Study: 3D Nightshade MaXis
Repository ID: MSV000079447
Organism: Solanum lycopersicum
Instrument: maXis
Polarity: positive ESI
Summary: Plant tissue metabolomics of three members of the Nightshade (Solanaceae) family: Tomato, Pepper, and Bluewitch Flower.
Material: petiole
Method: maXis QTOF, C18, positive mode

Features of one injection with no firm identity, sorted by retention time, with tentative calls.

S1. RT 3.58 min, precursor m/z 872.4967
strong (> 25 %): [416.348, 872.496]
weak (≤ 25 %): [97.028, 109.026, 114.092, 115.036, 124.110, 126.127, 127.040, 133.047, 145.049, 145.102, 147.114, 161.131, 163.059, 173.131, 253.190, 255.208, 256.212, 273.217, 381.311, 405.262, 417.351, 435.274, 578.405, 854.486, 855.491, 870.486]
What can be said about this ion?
Likely formula C44H73NO16 ([M+H]+, ion C44H74NO16+). Likely class: Steroids and steroid derivatives.
Peaks: m/z 97.028 C5H5O2+ | m/z 126.127 C8H16N+ | m/z 127.040 C9H5N+• | m/z 133.047 C5H9O4+ | m/z 145.049 C6H9O4+ | m/z 161.131 C12H17+ | m/z 163.059 C6H11O5+ | m/z 173.131 C13H17+ | m/z 255.208 C19H27+ | m/z 381.311 C27H41O+ | m/z 405.262 C24H37O5+ | m/z 416.348 C27H46NO2+ | m/z 435.274 C28H37NO3+• | m/z 854.486 C44H72NO15+ (H2O lost) | m/z 872.496 precursor
Possible structures for C44H73NO16 [M+H]+ (probability): CC1CCC2(NC1)OC1CC3C4CCC5CC(OC6OC(CO)C(OC7OC(CO)C(O)C(O)C7OC7OCC(O)C(O)C7O)C(O)C6O)CCC5(C)C4CCC3(C)C1C2C (7%) | CC1CCC2(NC1)OC1CC3C4CCC5CC(OC6OC(CO)C(O)C(OC7OCC(O)C(O)C7O)C6OC6OC(CO)C(O)C(O)C6O)CCC5(C)C4CCC3(C)C1C2C (in silico) (3%) | none of these (90%)

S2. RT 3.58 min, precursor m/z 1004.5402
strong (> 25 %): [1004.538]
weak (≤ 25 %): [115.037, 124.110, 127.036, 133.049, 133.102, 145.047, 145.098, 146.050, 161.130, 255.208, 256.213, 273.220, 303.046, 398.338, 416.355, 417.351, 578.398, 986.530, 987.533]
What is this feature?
Likely formula C49H81NO20 ([M+H]+, ion C49H82NO20+). Likely class: Steroids and steroid derivatives.
Peaks: m/z 115.037 C5H7O3+ | m/z 124.110 C8H14N+ | m/z 133.049 C5H9O4+ | m/z 145.047 C6H9O4+ | m/z 255.208 C19H27+ | m/z 273.220 C19H29O+ | m/z 303.046 C15H11O7+ | m/z 398.338 C27H44NO+ | m/z 417.351 C24H49O5+ | m/z 578.398 C33H56NO7+ | m/z 986.530 C49H80NO19+ (H2O lost) | m/z 1004.538 precursor

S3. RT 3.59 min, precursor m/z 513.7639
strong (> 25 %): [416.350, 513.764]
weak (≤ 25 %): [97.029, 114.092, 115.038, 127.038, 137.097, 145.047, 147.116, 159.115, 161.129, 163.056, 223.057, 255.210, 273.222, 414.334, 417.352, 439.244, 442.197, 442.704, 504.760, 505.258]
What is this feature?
By mass alone: 159.115 C12H15+, 147.116 C11H15+, 115.038 C5H7O3+. No formula scored well. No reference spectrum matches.

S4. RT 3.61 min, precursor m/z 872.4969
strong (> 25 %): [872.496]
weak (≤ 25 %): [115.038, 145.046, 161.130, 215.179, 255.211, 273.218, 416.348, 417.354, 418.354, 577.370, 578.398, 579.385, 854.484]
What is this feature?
Composition C44H74NO16+; not identified further. Likely class: Steroids and steroid derivatives.
Peaks: m/z 115.038 C5H7O3+ | m/z 161.130 C12H17+ | m/z 215.179 C16H23+ | m/z 273.218 C19H29O+ | m/z 416.348 C27H46NO2+ | m/z 417.354 C24H49O5+ | m/z 577.370 C33H53O8+ | m/z 579.385 C33H55O8+ | m/z 854.484 C44H72NO15+ (H2O lost) | m/z 872.496 precursor

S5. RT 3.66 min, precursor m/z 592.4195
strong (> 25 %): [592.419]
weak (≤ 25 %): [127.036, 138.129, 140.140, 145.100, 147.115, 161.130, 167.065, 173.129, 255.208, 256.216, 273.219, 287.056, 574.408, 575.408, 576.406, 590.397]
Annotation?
Likely formula C34H57NO7 ([M+H]+, ion C34H58NO7+). Likely class: Steroids and steroid derivatives.
Peaks: m/z 145.100 C11H13+ | m/z 147.115 C11H15+ | m/z 255.208 C19H27+ | m/z 256.216 C19H28+• | m/z 273.219 C19H29O+ | m/z 574.408 C34H56NO6+ (H2O lost) | m/z 592.419 precursor
Possible structures for C34H57NO7 [M+H]+ (probability): CC1CCC2(OC3CC4C5CCC6CC(OC7OC(CO)C(O)C(O)C7O)CCC6(C)C5CCC4(C)C3C2C)N(C)C1 (in silico) (18%) | none of these (82%)

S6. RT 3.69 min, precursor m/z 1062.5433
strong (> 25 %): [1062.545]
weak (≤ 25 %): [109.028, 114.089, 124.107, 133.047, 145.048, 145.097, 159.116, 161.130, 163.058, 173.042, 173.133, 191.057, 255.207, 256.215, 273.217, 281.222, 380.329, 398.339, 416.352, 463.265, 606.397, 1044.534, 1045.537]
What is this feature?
Best ion formula, uncertain: C51H84NO22+.
Peaks: m/z 109.028 C6H5O2+ | m/z 114.089 C6H12NO+ | m/z 133.047 C5H9O4+ | m/z 145.048 C6H9O4+ | m/z 159.116 C12H15+ | m/z 161.130 C12H17+ | m/z 163.058 C6H11O5+ | m/z 173.042 C7H9O5+ | m/z 191.057 C10H9NO3+• | m/z 255.207 C19H27+ | m/z 256.215 C19H28+• | m/z 281.222 C21H29+ | m/z 380.329 C27H42N+ | m/z 398.339 C27H44NO+ | m/z 463.265 C26H39O7+ | m/z 606.397 C34H56NO8+ | m/z 1044.534 C51H82NO21+ (H2O lost) | m/z 1062.545 precursor

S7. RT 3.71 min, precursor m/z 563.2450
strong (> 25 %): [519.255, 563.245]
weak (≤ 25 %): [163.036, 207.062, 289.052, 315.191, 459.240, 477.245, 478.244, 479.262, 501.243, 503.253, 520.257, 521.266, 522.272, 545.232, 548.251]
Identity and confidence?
Likely formula C27H40O11 ([M+Na]+, ion C27H40NaO11+). This scan alone may not settle the call.
Peaks: m/z 163.036 C7H8NaO3+ | m/z 477.245 C26H37O8+ (CH3NaO3 lost) | m/z 479.262 C26H39O8+ (CHNaO3 lost) | m/z 501.243 C26H38NaO8+ (CH2O3 lost) | m/z 519.255 C26H40NaO9+ (CO2 lost) | m/z 545.232 C27H38NaO10+ (H2O lost) | m/z 563.245 precursor

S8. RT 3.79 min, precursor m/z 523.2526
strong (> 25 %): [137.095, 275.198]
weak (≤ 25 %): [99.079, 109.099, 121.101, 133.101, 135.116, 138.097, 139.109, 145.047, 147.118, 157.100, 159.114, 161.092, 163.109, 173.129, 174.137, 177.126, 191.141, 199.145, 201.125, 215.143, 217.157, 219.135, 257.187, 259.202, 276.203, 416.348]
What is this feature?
Best ion formula, uncertain: C27H39O10+.
Peaks: m/z 99.079 C6H11O+ | m/z 109.099 C8H13+ | m/z 121.101 C9H13+ | m/z 133.101 C10H13+ | m/z 135.116 C10H15+ | m/z 137.095 C9H13O+ | m/z 145.047 C6H9O4+ | m/z 157.100 C12H13+ | m/z 177.126 C12H17O+ | m/z 191.141 C13H19O+ | m/z 199.145 C15H19+ | m/z 201.125 C14H17O+ | m/z 215.143 C15H19O+ | m/z 217.157 C15H21O+ | m/z 219.135 C14H19O2+ | m/z 257.187 C18H25O+ | m/z 259.202 C18H27O+ | m/z 275.198 C18H27O2+
Possible structures for C27H38O10 [M+H]+ (probability): CC(C=CC1=C(C)C(=O)CCC1(C)C)=CC=CC(C)OC1OC(COC(=O)CC(=O)O)C(O)C(O)C1O (in silico) (12%) | none of these (88%)

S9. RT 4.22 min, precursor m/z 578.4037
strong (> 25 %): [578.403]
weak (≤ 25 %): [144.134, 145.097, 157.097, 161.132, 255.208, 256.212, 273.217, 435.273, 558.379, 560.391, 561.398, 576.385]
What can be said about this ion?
Likely formula C33H55NO7 ([M+H]+, ion C33H56NO7+).

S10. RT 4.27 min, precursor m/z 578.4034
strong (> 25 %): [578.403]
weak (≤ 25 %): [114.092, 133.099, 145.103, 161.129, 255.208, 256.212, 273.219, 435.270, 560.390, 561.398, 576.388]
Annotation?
Tentatively CC1CCC2(NC1)OC1CC3C4CCC5CC(OC6OC(CO)C(O)C(O)C6O)CCC5(C)C4CCC3(C)C1C2C or a related isomer (C33H55NO7, [M+H]+). Likely class: Steroids and steroid derivatives.
Peaks: m/z 255.208 C19H27+ | m/z 273.219 C19H29O+ | m/z 435.270 C25H39O6+ | m/z 560.390 C33H54NO6+ (H2O lost) | m/z 561.398 C33H55NO6+• | m/z 578.403 precursor
Possible structures for C33H55NO7 [M+H]+ (probability): CC1CCC2(NC1)OC1CC3C4CCC5CC(OC6OC(CO)C(O)C(O)C6O)CCC5(C)C4CCC3(C)C1C2C (38%) | Capsicastrine, CC1CCC(C(C)C2C(O)CC3C4CC=C5CC(OC6OC(CO)C(O)C(O)C6O)CCC5(C)C4CCC32C)NC1 (6%) | none of these (56%)

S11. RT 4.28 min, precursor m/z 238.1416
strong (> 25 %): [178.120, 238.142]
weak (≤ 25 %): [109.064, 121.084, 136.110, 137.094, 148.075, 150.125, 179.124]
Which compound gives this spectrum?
Likely formula C13H19NO3 ([M+H]+, ion C13H20NO3+).
Peaks: m/z 109.064 C7H9O+ | m/z 136.110 C9H14N+ | m/z 137.094 C9H13O+ | m/z 148.075 C9H10NO+ (C4H10O2 lost) | m/z 178.120 C11H16NO+ (C2H4O2 lost) | m/z 238.142 precursor

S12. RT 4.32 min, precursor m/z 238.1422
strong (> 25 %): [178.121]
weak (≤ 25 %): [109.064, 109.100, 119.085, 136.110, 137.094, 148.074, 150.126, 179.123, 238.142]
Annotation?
Likely formula C13H19NO3 ([M+H]+, ion C13H20NO3+).
Peaks: m/z 109.064 C7H9O+ | m/z 136.110 C9H14N+ | m/z 137.094 C9H13O+ | m/z 148.074 C9H10NO+ (C4H10O2 lost) | m/z 178.121 C11H16NO+ (C2H4O2 lost) | m/z 238.142 precursor

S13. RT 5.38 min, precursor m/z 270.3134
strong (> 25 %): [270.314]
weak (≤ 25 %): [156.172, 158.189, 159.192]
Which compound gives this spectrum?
[M]+ of C18H40N, probably Dimethyldioctylammonium, CCCCCCCC[N+](C)(C)CCCCCCCC. Likely class: Organonitrogen compounds.
Peaks: m/z 158.189 C10H24N+ | m/z 270.314 precursor
Possible structures for C18H40N [M]+ (probability): Dimethyldioctylammonium, CCCCCCCC[N+](C)(C)CCCCCCCC (83%) | none of these (17%)

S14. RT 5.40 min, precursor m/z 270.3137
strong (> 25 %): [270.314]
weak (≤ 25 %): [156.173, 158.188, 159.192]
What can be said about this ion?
Composition C18H40N+; not identified further. This scan alone may not settle the call.

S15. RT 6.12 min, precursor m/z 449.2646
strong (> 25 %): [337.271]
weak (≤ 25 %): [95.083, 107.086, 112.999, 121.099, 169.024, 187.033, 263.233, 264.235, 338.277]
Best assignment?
Tentatively CCCCCC=CCC=CCCCCCCCC(=O)OCC(O)COP(=O)(O)OC or a related isomer (C22H41O7P, [M+H]+). Likely class: Glycerophospholipids.
Peaks: m/z 112.999 CH6O4P+ | m/z 121.099 C9H13+ | m/z 169.024 C4H10O5P+ | m/z 263.233 C18H31O+ | m/z 337.271 C21H37O3+
Possible structures for C22H41O7P [M+H]+ (probability): CCCCCC=CCC=CCCCCCCCC(=O)OCC(O)COP(=O)(O)OC (59%) | CCCCCC=CCC=CCCCCCCCC(=O)OC(CO)COP(=O)(O)OC (in silico) (4%) | none of these (37%)

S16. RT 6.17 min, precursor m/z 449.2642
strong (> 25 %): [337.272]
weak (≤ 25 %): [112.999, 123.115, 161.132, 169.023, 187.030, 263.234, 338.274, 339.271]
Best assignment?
Tentatively CCCCCC=CCC=CCCCCCCCC(=O)OCC(O)COP(=O)(O)OC or a related isomer (C22H41O7P, [M+H]+). Likely class: Glycerophospholipids.
Peaks: m/z 112.999 CH6O4P+ | m/z 123.115 C9H15+ | m/z 263.234 C18H31O+ | m/z 337.272 C21H37O3+
Possible structures for C22H41O7P [M+H]+ (probability): CCCCCC=CCC=CCCCCCCCC(=O)OCC(O)COP(=O)(O)OC (60%) | CCCCCC=CCC=CCCCCCCCC(=O)OC(CO)COP(=O)(O)OC (in silico) (4%) | none of these (36%)

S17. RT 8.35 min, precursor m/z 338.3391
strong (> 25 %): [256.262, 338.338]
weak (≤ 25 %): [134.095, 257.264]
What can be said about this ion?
Best ion formula, uncertain: C22H44NO+. Likely class: Fatty Acyls.
Peaks: m/z 256.262 C16H34NO+ (C6H10 lost) | m/z 338.338 precursor
Possible structures for C22H43NO [M+H]+ (probability): N-cyclohexylhexadecanamide, CCCCCCCCCCCCCCCC(=O)NC1CCCCC1 (33%) | none of these (67%)

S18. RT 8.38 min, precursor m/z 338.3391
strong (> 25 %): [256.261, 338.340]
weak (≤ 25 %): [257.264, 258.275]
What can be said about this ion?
[M+H]+ of C22H43NO; probably N-cyclohexylhexadecanamide, CCCCCCCCCCCCCCCC(=O)NC1CCCCC1 or a near isomer. Likely class: Fatty Acyls.
Peaks: m/z 256.261 C16H34NO+ (C6H10 lost) | m/z 338.340 precursor
Possible structures for C22H43NO [M+H]+ (probability): N-cyclohexylhexadecanamide, CCCCCCCCCCCCCCCC(=O)NC1CCCCC1 (74%) | none of these (26%)

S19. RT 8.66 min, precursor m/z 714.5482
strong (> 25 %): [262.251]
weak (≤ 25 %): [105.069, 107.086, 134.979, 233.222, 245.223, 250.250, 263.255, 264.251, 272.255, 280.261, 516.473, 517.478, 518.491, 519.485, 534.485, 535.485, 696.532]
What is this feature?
A weak lead: HexCer 34:2;O3, C40H75NO9, [M+H]+.
Peaks: m/z 245.223 C18H29+ | m/z 250.250 C17H32N+ | m/z 262.251 C18H32N+ | m/z 272.255 C16H34NO2+ | m/z 280.261 C18H34NO+ | m/z 516.473 C34H62NO2+ | m/z 517.478 C31H65O5+ | m/z 518.491 C34H64NO2+ | m/z 534.485 C34H64NO3+
